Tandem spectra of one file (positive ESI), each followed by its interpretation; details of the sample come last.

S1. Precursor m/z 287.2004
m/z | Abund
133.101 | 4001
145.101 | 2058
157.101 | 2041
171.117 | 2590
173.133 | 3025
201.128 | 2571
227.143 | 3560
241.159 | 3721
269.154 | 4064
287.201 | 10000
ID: The ion is C19H27O2+. Confidence 1.00. Retention time: 9.8 min.
Annotated peaks: 157.101 C12H13+ (loss of C7H14O2); 171.117 C13H15+ (loss of C6H12O2); 173.133 C13H17+ (loss of C6H10O2); 201.128 C14H17O+ (loss of C5H10O); 241.159 C17H21O+ (loss of C2H6O); 287.201 C19H27O2+ precursor

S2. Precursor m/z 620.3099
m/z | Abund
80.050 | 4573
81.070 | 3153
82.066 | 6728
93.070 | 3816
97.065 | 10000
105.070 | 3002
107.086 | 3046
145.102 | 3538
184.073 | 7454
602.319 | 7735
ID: Fragments with one fitting formula: 107.086 C8H11+, 105.070 C8H9+, 97.065 C6H9O+, 93.070 C7H9+, 82.066 C5H8N+, 81.070 C6H9+, 80.050 C5H6N+. Retention time: 9.8 min.

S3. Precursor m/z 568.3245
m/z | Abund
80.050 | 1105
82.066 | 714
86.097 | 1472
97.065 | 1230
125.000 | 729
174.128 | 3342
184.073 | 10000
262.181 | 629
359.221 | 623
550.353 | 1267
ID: Tentatively the lipid PC 18:1;O2 (C26H50NO10P, [M+H]+). Confidence 0.50. Retention time: 9.9 min.
Annotated peaks: 80.050 C5H6N+; 82.066 C5H8N+; 86.097 C5H12N+; 97.065 C6H9O+; 125.000 C2H6O4P+; 174.128 C12H16N+; 184.073 C5H15NO4P+; 262.181 C16H24NO2+; 359.221 C15H36O7P+

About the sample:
Source given for the study: environmental samples
MS platform: Q Exactive
Preparation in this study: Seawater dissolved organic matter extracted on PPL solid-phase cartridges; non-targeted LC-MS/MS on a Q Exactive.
Extract: PPL solid-phase extraction
Setting: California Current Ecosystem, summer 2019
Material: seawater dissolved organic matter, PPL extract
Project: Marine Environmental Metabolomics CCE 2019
